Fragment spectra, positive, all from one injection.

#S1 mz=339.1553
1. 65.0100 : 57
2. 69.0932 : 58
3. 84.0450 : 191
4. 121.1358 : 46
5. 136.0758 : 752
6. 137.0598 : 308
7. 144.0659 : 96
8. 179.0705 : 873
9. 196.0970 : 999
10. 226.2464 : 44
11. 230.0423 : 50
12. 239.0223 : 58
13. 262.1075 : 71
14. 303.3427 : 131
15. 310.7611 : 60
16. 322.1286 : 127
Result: [M+H]+ of C16H22N2O6, probably COC(=O)C(N)CCC(=O)NC(Cc1ccc(O)cc1)C(=O)OC. Class: Carboxylic acids and derivatives. Eluted at 5.2 min.
Candidates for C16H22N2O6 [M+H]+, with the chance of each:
  COC(=O)C(N)CCC(=O)NC(Cc1ccc(O)cc1)C(=O)OC (72%)
  none of these (28%)
Peak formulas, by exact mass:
  322.1286 = C16H20NO6+ loss of NH3
  262.1075 = C14H16NO4+ loss of C2H7NO2
  196.0970 = C10H14NO3+ (*NC(Cc1ccc(O)cc1)C(=O)OC)
  179.0705 = C10H11O3+ (*C(Cc1ccc(O)cc1)C(=O)OC)
  144.0659 = C6H10NO3+ (*C(=O)CCC(N)C(=O)OC)
  137.0598 = C8H9O2+
  136.0758 = C8H10NO+ tyrosine immonium
  84.0450 = C4H6NO+

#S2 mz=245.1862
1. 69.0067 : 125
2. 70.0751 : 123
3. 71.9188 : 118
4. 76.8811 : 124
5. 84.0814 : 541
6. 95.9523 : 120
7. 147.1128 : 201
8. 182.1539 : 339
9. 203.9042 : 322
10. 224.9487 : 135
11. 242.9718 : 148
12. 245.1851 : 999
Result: Tentatively 6-amino-2-(hexanoylamino)hexanoic acid, CCCCCC(=O)NC(CCCCN)C(=O)O (C12H24N2O3, [M+H]+). Eluted at 5.3 min.

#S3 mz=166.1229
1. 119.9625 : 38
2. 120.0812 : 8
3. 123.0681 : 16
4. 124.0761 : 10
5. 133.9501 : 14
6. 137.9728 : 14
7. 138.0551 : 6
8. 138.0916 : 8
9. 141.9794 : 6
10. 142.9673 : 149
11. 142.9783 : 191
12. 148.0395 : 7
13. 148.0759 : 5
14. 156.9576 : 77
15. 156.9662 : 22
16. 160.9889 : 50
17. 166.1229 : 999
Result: Tentative composition C10H16NO+. Eluted at 5.3 min.

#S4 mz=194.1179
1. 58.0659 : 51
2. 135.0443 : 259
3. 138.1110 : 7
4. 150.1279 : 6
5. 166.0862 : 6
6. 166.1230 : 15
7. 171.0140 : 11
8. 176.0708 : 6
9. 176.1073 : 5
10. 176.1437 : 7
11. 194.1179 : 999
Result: [M]+ of C11H16NO2; a weak lead is (4-carboxyphenyl)methyl-trimethylazanium, C[N+](C)(C)Cc1ccc(C(=O)O)cc1 or something close to it. Eluted at 5.3 min.
Candidates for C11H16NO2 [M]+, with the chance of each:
  (4-carboxyphenyl)methyl-trimethylazanium, C[N+](C)(C)Cc1ccc(C(=O)O)cc1 (34%)
  (3-carboxyphenyl)methyl-trimethylazanium, C[N+](C)(C)Cc1cccc(C(=O)O)c1 (6%)
  none of these (60%)
Peak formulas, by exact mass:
  194.1179 = C11H16NO2+ (precursor)
  166.1230 = C10H16NO+ loss of CO
  135.0443 = C8H7O2+ loss of C3H9N
  58.0659 = C3H8N+ loss of C8H8O2

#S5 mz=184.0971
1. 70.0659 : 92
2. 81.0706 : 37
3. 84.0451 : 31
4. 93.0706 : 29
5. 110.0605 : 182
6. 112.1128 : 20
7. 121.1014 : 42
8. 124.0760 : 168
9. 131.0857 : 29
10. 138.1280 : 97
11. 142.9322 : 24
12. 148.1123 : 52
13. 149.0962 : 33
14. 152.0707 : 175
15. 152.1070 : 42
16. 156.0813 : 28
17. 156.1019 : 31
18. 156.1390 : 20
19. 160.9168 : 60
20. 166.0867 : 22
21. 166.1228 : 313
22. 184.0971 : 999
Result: Likely formula C9H13NO3 ([M+H]+, ion C9H14NO3+). Eluted at 5.4 min.
Candidates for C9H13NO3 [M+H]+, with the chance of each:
  Ginkgotoxin, COCc1c(CO)cnc(C)c1O (7%)
  3-acetyl-5-methoxy-4,5-dimethyl-1H-pyrrol-2-one, COC1(C)NC(=O)C(C(C)=O)=C1C (4%)
  methyl 3-(3-methyl-5-oxo-1,2-dihydropyrrol-4-yl)propanoate, COC(=O)CCC1=C(C)CNC1=O (3%)
  none of these (86%)
Peak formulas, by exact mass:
  184.0971 = C9H14NO3+ (precursor)
  166.0867 = C9H12NO2+ loss of H2O
  156.1019 = C8H14NO2+ loss of CO
  152.0707 = C8H10NO2+ loss of CH4O
  124.0760 = C7H10NO+ loss of C2H4O2
  112.1128 = C7H14N+ loss of C2O3
  110.0605 = C6H8NO+ loss of C3H6O2
  93.0706 = C7H9+ loss of C2H5NO3
  84.0451 = C4H6NO+ loss of C5H8O2
  81.0706 = C6H9+ loss of C3H5NO3
  70.0659 = C4H8N+ loss of C5H6O3

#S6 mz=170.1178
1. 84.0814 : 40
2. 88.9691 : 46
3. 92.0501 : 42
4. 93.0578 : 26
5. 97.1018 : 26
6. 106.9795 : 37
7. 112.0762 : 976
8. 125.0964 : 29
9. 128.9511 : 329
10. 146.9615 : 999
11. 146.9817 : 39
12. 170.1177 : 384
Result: Likely formula C9H15NO2 ([M+H]+, ion C9H16NO2+). Eluted at 5.4 min.

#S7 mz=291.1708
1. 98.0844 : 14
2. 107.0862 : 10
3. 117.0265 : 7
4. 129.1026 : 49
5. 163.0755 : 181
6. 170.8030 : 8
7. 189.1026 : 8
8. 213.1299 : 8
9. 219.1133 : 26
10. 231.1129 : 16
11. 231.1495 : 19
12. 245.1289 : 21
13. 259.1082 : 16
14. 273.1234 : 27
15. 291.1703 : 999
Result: Tentative composition C16H23N2O3+. Eluted at 5.4 min.
Peak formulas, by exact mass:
  291.1703 = C16H23N2O3+ (precursor)
  245.1289 = C14H17N2O2+ loss of C2H6O
  231.1495 = C14H19N2O+ loss of C2H4O2
  231.1129 = C13H15N2O2+ loss of C3H8O
  219.1133 = C12H15N2O2+ loss of C4H8O
  189.1026 = C11H13N2O+ loss of C5H10O2
  163.0755 = C10H11O2+ loss of C6H12N2O
  129.1026 = C6H13N2O+ loss of C10H10O2
  107.0862 = C8H11+ loss of C8H12N2O3

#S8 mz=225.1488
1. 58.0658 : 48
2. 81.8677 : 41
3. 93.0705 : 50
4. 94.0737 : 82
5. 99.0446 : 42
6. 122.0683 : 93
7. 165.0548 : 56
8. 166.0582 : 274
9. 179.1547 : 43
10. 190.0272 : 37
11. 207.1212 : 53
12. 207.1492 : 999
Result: Tentative composition C13H21O3+. This spectrum alone may not be enough to confirm it. Eluted at 5.4 min.

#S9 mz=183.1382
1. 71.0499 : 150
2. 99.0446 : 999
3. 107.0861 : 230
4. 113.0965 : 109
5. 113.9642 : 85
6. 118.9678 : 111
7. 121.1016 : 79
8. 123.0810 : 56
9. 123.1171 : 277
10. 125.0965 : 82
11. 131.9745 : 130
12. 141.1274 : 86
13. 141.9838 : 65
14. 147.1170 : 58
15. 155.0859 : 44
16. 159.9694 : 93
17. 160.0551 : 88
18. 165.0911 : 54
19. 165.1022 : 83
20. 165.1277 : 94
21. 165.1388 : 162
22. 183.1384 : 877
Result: Likely formula C11H18O2 ([M+H]+, ion C11H19O2+). Eluted at 5.5 min.
Peak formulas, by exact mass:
  183.1384 = C11H19O2+ (precursor)
  165.1277 = C11H17O+ loss of H2O
  147.1170 = C11H15+ loss of 2 H2O
  141.1274 = C9H17O+ loss of C2H2O
  125.0965 = C8H13O+ loss of C3H6O
  123.1171 = C9H15+ loss of C2H4O2
  123.0810 = C8H11O+ loss of C3H8O
  121.1016 = C9H13+ loss of C2H6O2
  113.0965 = C7H13O+ loss of C4H6O
  107.0861 = C8H11+ loss of C3H8O2
  99.0446 = C5H7O2+ loss of C6H12
  71.0499 = C4H7O+ loss of C7H12O

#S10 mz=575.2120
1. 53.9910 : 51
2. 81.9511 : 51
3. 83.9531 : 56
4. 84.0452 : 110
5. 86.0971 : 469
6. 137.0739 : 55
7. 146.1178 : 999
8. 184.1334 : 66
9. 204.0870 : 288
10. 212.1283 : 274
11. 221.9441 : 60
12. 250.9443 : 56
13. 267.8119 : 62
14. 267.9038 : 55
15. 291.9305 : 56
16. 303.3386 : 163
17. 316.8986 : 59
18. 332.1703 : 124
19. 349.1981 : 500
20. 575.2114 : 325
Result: Fragments with one fitting formula: 146.1178 C7H16NO2+, 86.0971 C5H12N+, 84.0452 C4H6NO+. Often a marker: 86.0971 (leucine or isoleucine immonium); isomers are possible. Formula: undetermined. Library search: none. Eluted at 5.5 min.

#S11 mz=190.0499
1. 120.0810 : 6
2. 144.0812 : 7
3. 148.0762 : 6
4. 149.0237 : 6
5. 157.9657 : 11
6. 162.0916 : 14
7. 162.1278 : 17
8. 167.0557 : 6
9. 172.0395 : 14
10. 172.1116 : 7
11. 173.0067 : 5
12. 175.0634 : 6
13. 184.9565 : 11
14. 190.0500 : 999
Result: Tentative composition C10H8NO3+. Eluted at 5.6 min.

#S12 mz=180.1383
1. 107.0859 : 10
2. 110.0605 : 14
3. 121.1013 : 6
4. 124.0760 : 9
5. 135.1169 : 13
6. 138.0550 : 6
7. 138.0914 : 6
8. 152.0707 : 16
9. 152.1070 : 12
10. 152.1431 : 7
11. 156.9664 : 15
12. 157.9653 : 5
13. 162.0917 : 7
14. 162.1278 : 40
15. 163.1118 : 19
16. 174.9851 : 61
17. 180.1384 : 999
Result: The ion is C11H18NO+. Eluted at 5.6 min.
Peak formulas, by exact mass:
  180.1384 = C11H18NO+ (precursor)
  163.1118 = C11H15O+ loss of NH3
  162.1278 = C11H16N+ loss of H2O
  152.1431 = C10H18N+ loss of CO
  152.1070 = C9H14NO+ loss of C2H4
  138.0914 = C8H12NO+ loss of C3H6
  135.1169 = C10H15+ loss of CH3NO
  124.0760 = C7H10NO+ loss of C4H8
  121.1013 = C9H13+ loss of C2H5NO
  110.0605 = C6H8NO+ loss of C5H10
  107.0859 = C8H11+ loss of C3H7NO

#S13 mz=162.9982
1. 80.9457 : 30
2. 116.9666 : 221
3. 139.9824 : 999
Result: Likely inorganic or metal-containing ion. Eluted at 5.7 min.

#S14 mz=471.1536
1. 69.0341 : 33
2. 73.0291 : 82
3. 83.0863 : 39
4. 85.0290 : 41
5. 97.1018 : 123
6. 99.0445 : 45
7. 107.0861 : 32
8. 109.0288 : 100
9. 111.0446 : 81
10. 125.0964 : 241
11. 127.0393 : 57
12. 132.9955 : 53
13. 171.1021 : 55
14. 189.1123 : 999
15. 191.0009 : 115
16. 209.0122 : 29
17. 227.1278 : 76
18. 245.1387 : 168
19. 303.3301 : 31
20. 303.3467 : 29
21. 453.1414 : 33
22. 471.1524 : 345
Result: A weak lead: SQMG 9:1;O2, C18H32O13S, [M+H-H2O]+. Eluted at 5.7 min.
Peak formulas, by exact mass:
  471.1524 = C18H31O12S+ (precursor)
  245.1387 = C12H21O5+
  227.1278 = C12H19O4+
  191.0009 = C6H7O5S+
  189.1123 = C9H17O4+
  171.1021 = C9H15O3+
  132.9955 = C4H5O3S+
  127.0393 = C6H7O3+
  125.0964 = C8H13O+
  111.0446 = C6H7O2+
  109.0288 = C6H5O2+
  99.0445 = C5H7O2+
  97.1018 = C7H13+
  85.0290 = C4H5O2+
  73.0291 = C3H5O2+

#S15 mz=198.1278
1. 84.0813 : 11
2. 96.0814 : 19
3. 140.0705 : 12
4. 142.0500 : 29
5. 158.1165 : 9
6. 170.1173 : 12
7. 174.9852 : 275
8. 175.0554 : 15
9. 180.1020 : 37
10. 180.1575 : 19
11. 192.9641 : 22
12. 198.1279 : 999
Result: Fragments with one fitting formula: 96.0814 C6H10N+. Formula: undetermined. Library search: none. Eluted at 5.7 min.

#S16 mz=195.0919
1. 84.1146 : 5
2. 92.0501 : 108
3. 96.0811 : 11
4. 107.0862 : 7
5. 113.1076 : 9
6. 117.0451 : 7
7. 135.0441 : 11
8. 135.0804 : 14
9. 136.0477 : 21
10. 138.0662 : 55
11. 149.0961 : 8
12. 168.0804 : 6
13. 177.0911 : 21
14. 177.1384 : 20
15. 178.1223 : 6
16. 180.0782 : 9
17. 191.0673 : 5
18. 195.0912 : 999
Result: Tentative composition C13H11N2+. Eluted at 5.8 min.

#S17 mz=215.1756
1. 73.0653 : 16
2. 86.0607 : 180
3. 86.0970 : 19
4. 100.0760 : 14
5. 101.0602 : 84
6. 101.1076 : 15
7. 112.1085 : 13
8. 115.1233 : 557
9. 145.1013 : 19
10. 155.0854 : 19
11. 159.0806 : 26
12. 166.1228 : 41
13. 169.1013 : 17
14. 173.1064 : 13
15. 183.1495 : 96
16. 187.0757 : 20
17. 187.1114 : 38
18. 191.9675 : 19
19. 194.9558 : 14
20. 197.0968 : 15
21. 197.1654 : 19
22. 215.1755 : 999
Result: Likely formula C11H22N2O2 ([M+H]+, ion C11H23N2O2+). Eluted at 5.9 min.
Peak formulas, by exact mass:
  215.1755 = C11H23N2O2+ (precursor)
  183.1495 = C10H19N2O+ loss of CH4O
  166.1228 = C10H16NO+ loss of CH7NO
  115.1233 = C6H15N2+ loss of C5H8O2
  101.0602 = C5H9O2+ loss of C6H14N2
  86.0607 = C4H8NO+ loss of C7H15NO

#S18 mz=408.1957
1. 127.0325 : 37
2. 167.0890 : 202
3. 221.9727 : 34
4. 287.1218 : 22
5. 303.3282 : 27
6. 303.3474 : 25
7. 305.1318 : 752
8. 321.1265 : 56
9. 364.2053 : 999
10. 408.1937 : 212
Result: Tentative composition C20H30N3O4S+. Eluted at 5.9 min.
Peak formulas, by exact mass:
  408.1937 = C20H30N3O4S+ (precursor)
  364.2053 = C19H30N3O2S+ loss of CO2
  305.1318 = C16H21N2O2S+ loss of C4H9NO2
  167.0890 = C10H15S+

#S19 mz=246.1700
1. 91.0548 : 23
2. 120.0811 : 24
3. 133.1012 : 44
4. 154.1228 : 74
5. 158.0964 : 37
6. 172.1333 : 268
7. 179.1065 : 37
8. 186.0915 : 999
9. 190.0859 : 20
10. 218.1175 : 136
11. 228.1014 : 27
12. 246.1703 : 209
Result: Tentative composition C12H24NO4+. Eluted at 5.9 min.

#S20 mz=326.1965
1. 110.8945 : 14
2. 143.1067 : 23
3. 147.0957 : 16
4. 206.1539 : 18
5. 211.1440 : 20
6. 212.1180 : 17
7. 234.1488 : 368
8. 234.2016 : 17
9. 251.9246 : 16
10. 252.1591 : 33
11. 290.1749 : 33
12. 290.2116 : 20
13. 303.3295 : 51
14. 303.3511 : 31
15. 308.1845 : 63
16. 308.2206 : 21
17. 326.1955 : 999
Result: Tentative composition C17H28NO5+. Eluted at 6.0 min.
Peak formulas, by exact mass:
  326.1955 = C17H28NO5+ (precursor)
  290.1749 = C17H24NO3+ loss of 2 H2O
  234.1488 = C14H20NO2+ loss of C3H8O3
  206.1539 = C13H20NO+ loss of C4H8O4
  143.1067 = C8H15O2+ loss of C9H13NO3

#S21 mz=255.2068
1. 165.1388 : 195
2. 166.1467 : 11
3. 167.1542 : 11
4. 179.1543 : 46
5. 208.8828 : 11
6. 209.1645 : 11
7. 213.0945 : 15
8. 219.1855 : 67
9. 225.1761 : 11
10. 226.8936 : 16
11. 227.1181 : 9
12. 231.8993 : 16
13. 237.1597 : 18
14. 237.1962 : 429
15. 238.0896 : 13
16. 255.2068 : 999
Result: Tentative composition C14H27N2O2+. Eluted at 6.0 min.
Peak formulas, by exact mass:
  255.2068 = C14H27N2O2+ (precursor)
  237.1962 = C14H25N2O+ loss of H2O
  219.1855 = C14H23N2+ loss of 2 H2O
  179.1543 = C11H19N2+ loss of C3H8O2
  165.1388 = C10H17N2+ loss of C4H10O2

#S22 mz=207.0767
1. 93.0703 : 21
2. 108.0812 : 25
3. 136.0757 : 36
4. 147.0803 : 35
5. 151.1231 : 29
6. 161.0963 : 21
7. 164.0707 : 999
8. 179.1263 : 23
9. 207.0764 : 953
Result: Mass differences fit HNCO to 164.0707. Candidate ion formulas, none certain: C10H11N2O3+ (score 0.70, explains 58%). If right, neutral C10H10N2O3, [M+H]+. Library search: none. Eluted at 6.2 min.

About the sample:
Listed for the study as a whole: Synechococcus, environmental samples
MS platform: Orbitrap QExactive HF
Preparation in this study: Solid-phase extracted DOM and algal extracts, reversed-phase LC, Orbitrap Q Exactive HF, positive mode MS2.
This injection: material: algal extract
Dataset: DOM Interlab-LCMS 2021 - lab15
